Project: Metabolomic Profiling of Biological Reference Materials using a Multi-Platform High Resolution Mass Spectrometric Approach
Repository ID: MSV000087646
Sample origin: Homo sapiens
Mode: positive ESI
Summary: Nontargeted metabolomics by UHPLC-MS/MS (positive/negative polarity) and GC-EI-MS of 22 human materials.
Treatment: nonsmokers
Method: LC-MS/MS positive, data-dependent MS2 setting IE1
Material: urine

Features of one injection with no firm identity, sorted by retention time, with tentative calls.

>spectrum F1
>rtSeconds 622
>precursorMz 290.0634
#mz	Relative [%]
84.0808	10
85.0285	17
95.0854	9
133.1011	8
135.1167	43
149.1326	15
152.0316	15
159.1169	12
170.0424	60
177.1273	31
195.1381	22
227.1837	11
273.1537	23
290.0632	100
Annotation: Composition C12H13NNaO6+; not identified further. This ion alone may not settle the call.

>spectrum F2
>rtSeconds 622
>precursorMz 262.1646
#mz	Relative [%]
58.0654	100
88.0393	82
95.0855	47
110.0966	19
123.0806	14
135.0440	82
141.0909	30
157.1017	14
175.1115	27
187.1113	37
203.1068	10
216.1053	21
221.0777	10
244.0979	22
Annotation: Ion formula probably C12H24NO5+. This spectrum alone may not be enough to confirm it. Estimated probability 0.67.
Annotated peaks: 95.0855 C7H11+ | 123.0806 C8H11O+ | 135.0440 C8H7O2+ | 141.0909 C8H13O2+

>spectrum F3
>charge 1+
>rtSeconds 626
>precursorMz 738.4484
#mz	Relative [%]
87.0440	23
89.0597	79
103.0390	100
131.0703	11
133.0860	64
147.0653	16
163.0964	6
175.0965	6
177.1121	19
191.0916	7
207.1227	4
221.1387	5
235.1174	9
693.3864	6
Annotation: Ion C32H68NO17+, likely [M+NH4]+ of C32H64O17; structure open. Estimated probability 0.85.
Annotated peaks: 87.0440 C4H7O2+ | 89.0597 C4H9O2+ | 103.0390 C4H7O3+ | 131.0703 C6H11O3+ | 133.0860 C6H13O3+ | 147.0653 C6H11O4+ | 163.0964 C7H15O4+ | 175.0965 C8H15O4+ | 177.1121 C8H17O4+ | 191.0916 C8H15O5+ | 221.1387 C10H21O5+ | 235.1174 C10H19O6+
Possible structures for C32H64O17 [M+NH4]+ (probability): CC(C)(C)OC(=O)COCCOCCOCCOCCOCCOCCOCCOCCOCCOCCOCCOCCOCCOO (in silico) (7%) | CC(=O)OCCOCCOCCOCCOCCOCCOCCOCCOCCOCCOCCOCCOCCOCCOCCO (4%) | something else (89%)

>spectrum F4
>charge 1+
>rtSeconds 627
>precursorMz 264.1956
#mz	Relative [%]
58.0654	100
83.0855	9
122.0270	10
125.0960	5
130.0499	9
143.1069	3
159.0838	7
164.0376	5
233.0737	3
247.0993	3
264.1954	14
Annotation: Tentatively Tramadol, COc1cccc(C2(O)CCCCC2CN(C)C)c1 (C16H25NO2, [M+H]+). Estimated probability 0.54.
Annotated peaks: 58.0654 C3H8N+ | 83.0855 C6H11+ | 125.0960 C8H13O+ | 264.1954 C16H26NO2+ (precursor)
Possible structures for C16H25NO2 [M+H]+ (probability): Tramadol, COc1cccc(C2(O)CCCCC2CN(C)C)c1 (54%) | CC1CCCC(CN(C)C)C1(O)c1cccc(O)c1 (10%) | Desvenlafaxine, CN(C)CC(c1ccc(O)cc1)C1(O)CCCCC1 (9%) | CC1CCC(CN(C)C)C(O)(c2cccc(O)c2)C1 (7%) | something else (20%)

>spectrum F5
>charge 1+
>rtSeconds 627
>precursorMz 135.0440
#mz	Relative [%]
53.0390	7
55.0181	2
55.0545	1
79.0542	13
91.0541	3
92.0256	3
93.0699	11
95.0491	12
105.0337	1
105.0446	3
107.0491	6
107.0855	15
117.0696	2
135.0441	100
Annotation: Composition C8H7O2+; not identified further. Estimated probability 1.00.
Annotated peaks: 53.0390 C4H5+ | 55.0181 C3H3O+ | 79.0542 C6H7+ | 91.0541 C7H7+ | 92.0256 C6H4O+• | 105.0337 C7H5O+ | 107.0491 C7H7O+ | 135.0441 C8H7O2+ (precursor)

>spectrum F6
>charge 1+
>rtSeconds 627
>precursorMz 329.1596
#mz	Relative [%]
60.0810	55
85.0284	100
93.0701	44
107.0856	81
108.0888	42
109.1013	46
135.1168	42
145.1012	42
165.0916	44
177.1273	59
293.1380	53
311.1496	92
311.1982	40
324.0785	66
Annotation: Ion formula probably C16H25O7+. Estimated probability 0.58.
Annotated peaks: 85.0284 C4H5O2+ | 93.0701 C7H9+ | 107.0856 C8H11+ | 109.1013 C8H13+ | 135.1168 C10H15+ | 145.1012 C11H13+ | 165.0916 C10H13O2+ | 177.1273 C12H17O+ | 293.1380 C16H21O5+ | 311.1496 C16H23O6+

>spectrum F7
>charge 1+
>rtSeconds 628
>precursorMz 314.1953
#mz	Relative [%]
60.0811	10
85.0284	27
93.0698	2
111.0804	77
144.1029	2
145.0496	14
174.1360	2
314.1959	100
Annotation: Tentative formulas, best first: C16H28NO5+ (88% of fragment height). Under C16H28NO5+: assigned ions: 145.0496 C6H9O4+, 111.0804 C7H11O+, 85.0284 C4H5O2+, 60.0811 C3H10N+.

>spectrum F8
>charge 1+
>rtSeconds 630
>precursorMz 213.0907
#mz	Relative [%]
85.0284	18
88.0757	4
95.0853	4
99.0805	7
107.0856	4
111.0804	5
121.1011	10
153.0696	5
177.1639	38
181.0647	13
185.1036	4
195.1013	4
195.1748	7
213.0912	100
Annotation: Ion formula probably C14H13O2+. This ion alone may not settle the call.
